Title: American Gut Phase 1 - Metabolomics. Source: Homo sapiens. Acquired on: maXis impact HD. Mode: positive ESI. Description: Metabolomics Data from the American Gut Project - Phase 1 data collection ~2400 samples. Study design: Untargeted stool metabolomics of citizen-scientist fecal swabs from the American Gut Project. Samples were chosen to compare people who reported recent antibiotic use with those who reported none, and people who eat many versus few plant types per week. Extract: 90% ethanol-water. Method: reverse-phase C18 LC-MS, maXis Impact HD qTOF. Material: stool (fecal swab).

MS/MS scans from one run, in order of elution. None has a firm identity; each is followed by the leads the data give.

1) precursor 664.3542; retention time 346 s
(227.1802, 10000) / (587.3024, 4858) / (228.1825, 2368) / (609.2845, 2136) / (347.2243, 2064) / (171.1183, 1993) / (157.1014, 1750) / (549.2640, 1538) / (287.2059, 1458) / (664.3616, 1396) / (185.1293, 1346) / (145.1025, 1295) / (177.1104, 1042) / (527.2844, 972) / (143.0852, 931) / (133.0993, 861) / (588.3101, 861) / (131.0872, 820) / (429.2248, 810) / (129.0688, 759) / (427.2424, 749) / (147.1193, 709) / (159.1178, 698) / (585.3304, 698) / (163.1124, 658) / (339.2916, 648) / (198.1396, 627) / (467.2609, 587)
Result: Tentative composition C31H54NO14+. Another ion of the same compound would help confirm this.

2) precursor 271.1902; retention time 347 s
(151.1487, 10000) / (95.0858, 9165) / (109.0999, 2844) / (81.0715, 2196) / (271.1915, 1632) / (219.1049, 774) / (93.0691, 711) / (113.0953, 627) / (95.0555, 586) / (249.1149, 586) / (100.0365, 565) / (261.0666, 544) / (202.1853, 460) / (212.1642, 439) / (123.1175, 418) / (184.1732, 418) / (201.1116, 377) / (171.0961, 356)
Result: Tentative composition C15H27O4+. A better scan would help confirm this. Estimated probability 0.81.
Peak assignments: 271.1915 C15H27O4+ (precursor) | 151.1487 C11H19+ (C4H8O4 lost) | 123.1175 C9H15+ (C6H12O4 lost) | 113.0953 C7H13O+ (C8H14O3 lost) | 95.0858 C7H11+ (C8H16O4 lost) | 93.0691 C7H9+ (C8H18O4 lost)

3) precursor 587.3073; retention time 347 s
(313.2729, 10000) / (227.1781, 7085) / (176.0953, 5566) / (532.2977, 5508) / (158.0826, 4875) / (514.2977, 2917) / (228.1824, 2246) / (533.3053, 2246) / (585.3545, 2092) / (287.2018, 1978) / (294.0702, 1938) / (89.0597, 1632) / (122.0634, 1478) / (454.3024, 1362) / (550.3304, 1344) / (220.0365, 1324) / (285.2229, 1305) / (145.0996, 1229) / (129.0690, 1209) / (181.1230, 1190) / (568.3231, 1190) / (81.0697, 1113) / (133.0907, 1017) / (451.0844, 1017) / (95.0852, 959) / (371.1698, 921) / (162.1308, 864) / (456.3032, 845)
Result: Tentative composition C29H47O12+. A better scan would help confirm this.

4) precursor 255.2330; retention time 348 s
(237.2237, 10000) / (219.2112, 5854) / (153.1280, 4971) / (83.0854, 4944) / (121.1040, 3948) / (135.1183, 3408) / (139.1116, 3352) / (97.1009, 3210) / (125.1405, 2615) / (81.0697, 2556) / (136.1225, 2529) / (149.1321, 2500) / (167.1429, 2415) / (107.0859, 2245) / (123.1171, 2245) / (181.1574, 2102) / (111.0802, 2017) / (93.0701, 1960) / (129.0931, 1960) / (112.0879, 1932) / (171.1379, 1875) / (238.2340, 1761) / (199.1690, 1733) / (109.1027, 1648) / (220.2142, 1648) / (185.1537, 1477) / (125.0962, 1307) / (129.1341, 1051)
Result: Composition C16H31O2+; not identified further. Estimated probability 0.98.
Peak assignments: 219.2112 C16H27+ (2 H2O lost) | 199.1690 C12H23O2+ (C4H8 lost) | 185.1537 C11H21O2+ (C5H10 lost) | 171.1379 C10H19O2+ (C6H12 lost) | 167.1429 C11H19O+ (C5H12O lost) | 153.1280 C10H17O+ (C6H14O lost) | 139.1116 C9H15O+ (C7H16O lost) | 125.0962 C8H13O+ (C8H18O lost) | 123.1171 C9H15+ (C7H16O2 lost) | 111.0802 C7H11O+ (C9H20O lost) | 107.0859 C8H11+ (C8H20O2 lost) | 97.1009 C7H13+ (C9H18O2 lost) | 93.0701 C7H9+ (C9H22O2 lost) | 83.0854 C6H11+ (C10H20O2 lost) | 81.0697 C6H9+ (C10H22O2 lost)

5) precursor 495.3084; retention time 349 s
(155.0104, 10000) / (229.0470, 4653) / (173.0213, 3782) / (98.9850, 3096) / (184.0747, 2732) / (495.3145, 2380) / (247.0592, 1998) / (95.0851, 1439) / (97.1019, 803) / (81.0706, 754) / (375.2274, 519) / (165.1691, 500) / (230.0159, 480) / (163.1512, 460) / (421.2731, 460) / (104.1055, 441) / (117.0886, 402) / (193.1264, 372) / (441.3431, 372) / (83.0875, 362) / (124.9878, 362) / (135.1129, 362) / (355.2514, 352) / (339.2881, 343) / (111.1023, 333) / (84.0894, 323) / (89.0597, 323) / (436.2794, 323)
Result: A weak lead: LPG O-18:2, C24H47O8P, [M+H]+. Estimated probability 0.58.
Peak assignments: 495.3145 C24H48O8P+ (precursor) | 421.2731 C21H42O6P+ (C3H6O2 lost) | 247.0592 C6H16O8P+ | 229.0470 C6H14O7P+ | 173.0213 C3H10O6P+ | 155.0104 C3H8O5P+ | 98.9850 H4O4P+ | 97.1019 C7H13+ | 95.0851 C7H11+ | 81.0706 C6H9+

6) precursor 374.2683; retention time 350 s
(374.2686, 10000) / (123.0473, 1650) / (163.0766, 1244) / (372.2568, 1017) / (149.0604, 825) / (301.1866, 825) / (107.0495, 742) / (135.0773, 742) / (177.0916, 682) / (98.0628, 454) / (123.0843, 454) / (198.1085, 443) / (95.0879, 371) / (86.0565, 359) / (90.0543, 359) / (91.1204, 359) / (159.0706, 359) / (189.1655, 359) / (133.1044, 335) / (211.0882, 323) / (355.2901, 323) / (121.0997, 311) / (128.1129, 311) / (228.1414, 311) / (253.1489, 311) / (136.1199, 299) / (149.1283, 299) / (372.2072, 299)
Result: Tentative composition C23H36NO3+. A better scan would help confirm this.

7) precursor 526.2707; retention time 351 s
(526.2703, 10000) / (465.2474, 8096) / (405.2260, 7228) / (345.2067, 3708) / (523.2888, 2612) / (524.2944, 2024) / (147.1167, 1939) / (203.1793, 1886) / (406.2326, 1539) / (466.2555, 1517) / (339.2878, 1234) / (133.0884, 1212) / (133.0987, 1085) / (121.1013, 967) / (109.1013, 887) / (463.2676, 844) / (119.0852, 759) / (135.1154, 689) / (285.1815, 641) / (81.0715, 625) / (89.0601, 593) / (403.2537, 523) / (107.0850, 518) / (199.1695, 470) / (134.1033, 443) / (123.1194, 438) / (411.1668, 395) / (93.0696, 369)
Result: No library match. No formula scored well. By mass alone: 147.1167 C11H15+, 121.1013 C9H13+, 119.0852 C9H11+, 109.1013 C8H13+, 89.0601 C4H9O2+.

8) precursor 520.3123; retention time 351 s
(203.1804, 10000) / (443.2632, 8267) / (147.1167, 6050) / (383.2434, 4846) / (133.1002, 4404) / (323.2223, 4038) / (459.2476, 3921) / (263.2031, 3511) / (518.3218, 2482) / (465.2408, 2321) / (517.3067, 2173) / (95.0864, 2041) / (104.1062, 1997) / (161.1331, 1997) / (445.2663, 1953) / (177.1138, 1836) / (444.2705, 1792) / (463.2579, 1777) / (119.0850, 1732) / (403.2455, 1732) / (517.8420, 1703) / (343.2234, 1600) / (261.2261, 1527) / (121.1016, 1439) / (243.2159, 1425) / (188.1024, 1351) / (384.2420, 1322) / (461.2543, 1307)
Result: Composition C25H46NO10+; not identified further. A better scan would help confirm this. Estimated probability 0.94.
Peak assignments: 459.2476 C22H37NO9+• | 443.2632 C23H39O8+ (C2H7NO2 lost) | 383.2434 C21H35O6+ (C4H11NO4 lost) | 323.2223 C19H31O4+ (C6H15NO6 lost) | 203.1804 C15H23+ | 161.1331 C12H17+ | 147.1167 C11H15+ | 121.1016 C9H13+ | 119.0850 C9H11+ | 95.0864 C7H11+

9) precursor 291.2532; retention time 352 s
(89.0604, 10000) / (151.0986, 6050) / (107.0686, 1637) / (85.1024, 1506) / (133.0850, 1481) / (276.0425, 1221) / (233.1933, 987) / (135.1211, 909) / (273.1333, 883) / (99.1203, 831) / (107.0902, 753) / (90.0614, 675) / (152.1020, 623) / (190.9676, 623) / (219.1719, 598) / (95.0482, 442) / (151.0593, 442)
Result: Composition C16H35O4+; not identified further. A better scan would help confirm this.

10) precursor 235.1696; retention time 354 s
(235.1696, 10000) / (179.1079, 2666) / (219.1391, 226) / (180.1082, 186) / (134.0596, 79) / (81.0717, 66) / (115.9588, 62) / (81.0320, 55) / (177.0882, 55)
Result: [M+H]+ of C15H22O2, probably 3,5-Ditert-butyl-4-hydroxybenzaldehyde, CC(C)(C)c1cc(C=O)cc(C(C)(C)C)c1O. A better scan would help confirm this. Estimated probability 0.74.
Peak assignments: 235.1696 C15H23O2+ (precursor) | 219.1391 C14H19O2+ (CH4 lost) | 179.1079 C11H15O2+ (C4H8 lost)
Structure candidates for C15H22O2 [M+H]+, most likely first: 3,5-Ditert-butyl-4-hydroxybenzaldehyde, CC(C)(C)c1cc(C=O)cc(C(C)(C)C)c1O (74%) | 3,5-Di-tert-butylsalicylaldehyde, CC(C)(C)c1cc(C=O)c(O)c(C(C)(C)C)c1 (11%) | none of these (15%)

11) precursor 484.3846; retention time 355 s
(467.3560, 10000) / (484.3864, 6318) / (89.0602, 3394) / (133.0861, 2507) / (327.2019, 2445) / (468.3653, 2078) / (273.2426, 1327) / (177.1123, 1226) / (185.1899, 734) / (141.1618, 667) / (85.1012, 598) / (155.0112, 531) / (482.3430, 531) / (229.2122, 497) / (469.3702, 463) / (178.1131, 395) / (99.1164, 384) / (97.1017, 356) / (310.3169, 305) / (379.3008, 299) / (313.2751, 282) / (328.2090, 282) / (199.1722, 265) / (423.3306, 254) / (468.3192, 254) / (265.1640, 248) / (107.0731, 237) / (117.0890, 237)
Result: Tentative composition C24H54NO8+. A better scan would help confirm this.

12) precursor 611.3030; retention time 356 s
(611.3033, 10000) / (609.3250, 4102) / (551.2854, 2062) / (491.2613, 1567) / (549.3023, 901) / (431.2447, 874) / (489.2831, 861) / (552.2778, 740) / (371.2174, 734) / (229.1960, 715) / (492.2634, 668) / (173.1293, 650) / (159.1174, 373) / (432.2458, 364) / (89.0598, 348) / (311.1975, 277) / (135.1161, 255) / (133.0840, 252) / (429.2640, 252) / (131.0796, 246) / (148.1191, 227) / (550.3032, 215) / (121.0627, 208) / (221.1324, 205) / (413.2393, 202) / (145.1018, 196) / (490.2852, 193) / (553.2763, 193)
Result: Tentative composition C29H48NaO12+. A better scan would help confirm this.

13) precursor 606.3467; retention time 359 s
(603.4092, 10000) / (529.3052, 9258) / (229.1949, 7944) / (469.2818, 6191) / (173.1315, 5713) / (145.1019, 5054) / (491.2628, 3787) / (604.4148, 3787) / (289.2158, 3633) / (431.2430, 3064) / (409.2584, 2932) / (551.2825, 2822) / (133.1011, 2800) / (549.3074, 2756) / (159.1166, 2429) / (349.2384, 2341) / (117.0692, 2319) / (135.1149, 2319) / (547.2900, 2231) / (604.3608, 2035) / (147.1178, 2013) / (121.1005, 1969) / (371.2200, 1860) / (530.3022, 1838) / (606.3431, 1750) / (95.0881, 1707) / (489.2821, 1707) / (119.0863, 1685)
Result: Tentative composition C29H52NO12+. A better scan would help confirm this.

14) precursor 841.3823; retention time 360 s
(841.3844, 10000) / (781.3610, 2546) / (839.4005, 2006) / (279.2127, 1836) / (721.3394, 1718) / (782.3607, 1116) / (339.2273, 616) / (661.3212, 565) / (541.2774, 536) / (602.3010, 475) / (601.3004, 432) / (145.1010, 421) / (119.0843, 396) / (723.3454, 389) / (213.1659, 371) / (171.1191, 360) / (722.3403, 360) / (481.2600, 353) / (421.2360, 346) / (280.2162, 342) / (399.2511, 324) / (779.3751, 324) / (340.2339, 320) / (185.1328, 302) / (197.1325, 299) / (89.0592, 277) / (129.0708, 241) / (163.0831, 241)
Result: Tentative composition C39H62NaO18+. Another ion of the same compound would help confirm this.

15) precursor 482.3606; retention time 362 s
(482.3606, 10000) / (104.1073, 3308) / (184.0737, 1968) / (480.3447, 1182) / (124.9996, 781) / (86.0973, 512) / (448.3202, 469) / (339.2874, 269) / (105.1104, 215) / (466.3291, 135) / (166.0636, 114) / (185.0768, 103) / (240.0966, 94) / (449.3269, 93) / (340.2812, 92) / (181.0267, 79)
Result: Probably LPC O-16:0, C24H52NO6P, as [M+H]+. Estimated probability 0.74.
Peak assignments: 482.3606 C24H53NO6P+ (precursor) | 466.3291 C23H49NO6P+ (CH4 lost) | 448.3202 C23H47NO5P+ (CH6O lost) | 184.0737 C5H15NO4P+ | 124.9996 C2H6O4P+ | 104.1073 C5H14NO+ | 86.0973 C5H12N+

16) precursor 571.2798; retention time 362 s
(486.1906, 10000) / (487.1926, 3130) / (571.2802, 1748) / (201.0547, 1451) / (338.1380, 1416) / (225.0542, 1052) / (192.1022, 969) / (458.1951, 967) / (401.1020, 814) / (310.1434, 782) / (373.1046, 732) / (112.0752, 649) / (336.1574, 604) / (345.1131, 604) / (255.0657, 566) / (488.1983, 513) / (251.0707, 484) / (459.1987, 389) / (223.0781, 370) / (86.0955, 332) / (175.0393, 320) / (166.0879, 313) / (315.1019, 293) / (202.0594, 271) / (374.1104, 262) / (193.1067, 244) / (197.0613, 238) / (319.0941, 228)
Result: Tentatively O=C(C1C=CC(c2ccc3c(c2)OCO3)C(C=Cc2ccc3c(c2)OCO3)C1C(=O)N1CCCCC1)N1CCCCC1 or a related isomer (C34H38N2O6, [M+H]+). Class: Benzodioxoles. Estimated probability 0.51.
Peak assignments: 571.2802 C34H39N2O6+ (precursor) | 486.1906 C29H28NO6+ (C5H11N lost) | 458.1951 C28H28NO5+ (C6H11NO lost) | 401.1020 C24H17O6+ (C10H22N2 lost) | 345.1131 C22H17O4+ | 338.1380 C20H20NO4+ | 310.1434 C19H20NO3+ | 255.0657 C15H11O4+ | 251.0707 C16H11O3+ | 225.0542 C14H9O3+ | 201.0547 C12H9O3+ | 192.1022 C11H14NO2+ | 112.0752 C6H10NO+
Structure candidates for C34H38N2O6 [M+H]+, most likely first: O=C(C1C=CC(c2ccc3c(c2)OCO3)C(C=Cc2ccc3c(c2)OCO3)C1C(=O)N1CCCCC1)N1CCCCC1 (29%) | O=C(C1C=CC(c2ccc3c(c2)OCO3)C(C(=O)N2CCCCC2)C1C=Cc1ccc2c(c1)OCO2)N1CCCCC1 (13%) | Pipercyclobutanamide A(rel), O=C(C=CC1C(C=Cc2ccc3c(c2)OCO3)C(C(=O)N2CCCCC2)C1c1ccc2c(c1)OCO2)N1CCCCC1 (5%) | O=C(C=CC1C(c2ccc3c(c2)OCO3)C=CC(C(=O)N2CCCCC2)C1c1ccc2c(c1)OCO2)N1CCCCC1 (5%) | O=C(C1C(C=Cc2ccc3c(c2)OCO3)C(C=Cc2ccc3c(c2)OCO3)C1C(=O)N1CCCCC1)N1CCCCC1 (3%) | none of these (45%)

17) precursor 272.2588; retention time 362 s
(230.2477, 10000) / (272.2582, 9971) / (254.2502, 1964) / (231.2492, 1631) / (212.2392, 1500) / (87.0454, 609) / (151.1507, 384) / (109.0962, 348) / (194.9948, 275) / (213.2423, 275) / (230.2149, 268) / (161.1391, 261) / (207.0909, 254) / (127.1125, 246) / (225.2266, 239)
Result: Tentative composition C16H34NO2+. A better scan would help confirm this. Estimated probability 0.89.
Peak assignments: 272.2582 C16H34NO2+ (precursor) | 230.2477 C14H32NO+ (C2H2O lost)

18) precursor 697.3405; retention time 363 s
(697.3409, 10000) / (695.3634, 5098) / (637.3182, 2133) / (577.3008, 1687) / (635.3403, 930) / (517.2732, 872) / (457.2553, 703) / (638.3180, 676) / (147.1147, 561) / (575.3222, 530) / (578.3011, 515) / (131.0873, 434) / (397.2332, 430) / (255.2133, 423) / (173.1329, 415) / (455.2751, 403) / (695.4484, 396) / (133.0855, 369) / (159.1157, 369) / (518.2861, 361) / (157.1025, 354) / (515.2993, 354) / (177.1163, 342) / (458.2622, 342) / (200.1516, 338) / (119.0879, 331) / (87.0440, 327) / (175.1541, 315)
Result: Tentative composition C33H54NaO14+. A better scan would help confirm this.

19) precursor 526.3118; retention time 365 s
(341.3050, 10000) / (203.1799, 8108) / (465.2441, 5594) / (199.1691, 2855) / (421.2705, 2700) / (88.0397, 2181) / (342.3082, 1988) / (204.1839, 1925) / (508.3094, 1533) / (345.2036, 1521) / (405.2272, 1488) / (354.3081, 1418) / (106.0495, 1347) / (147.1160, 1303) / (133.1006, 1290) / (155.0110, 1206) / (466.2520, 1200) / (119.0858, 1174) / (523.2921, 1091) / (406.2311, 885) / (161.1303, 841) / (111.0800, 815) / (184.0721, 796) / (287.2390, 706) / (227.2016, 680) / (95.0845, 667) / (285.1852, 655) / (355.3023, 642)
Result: Probably LPS 18:0, C24H48NO9P, as [M+H]+. Estimated probability 0.82.
Peak assignments: 421.2705 C21H42O6P+ (C3H7NO3 lost) | 405.2272 C16H38O9P+ (C8H11N lost) | 345.2036 C14H34O7P+ (C10H15NO2 lost) | 341.3050 C21H41O3+ (C3H8NO6P lost) | 285.1852 C19H25O2+ | 227.2016 C14H27O2+ | 203.1799 C15H23+ | 199.1691 C12H23O2+ | 155.0110 C3H8O5P+ | 133.1006 C10H13+ | 119.0858 C9H11+ | 111.0800 C7H11O+ | 106.0495 C3H8NO3+ | 88.0397 C3H6NO2+
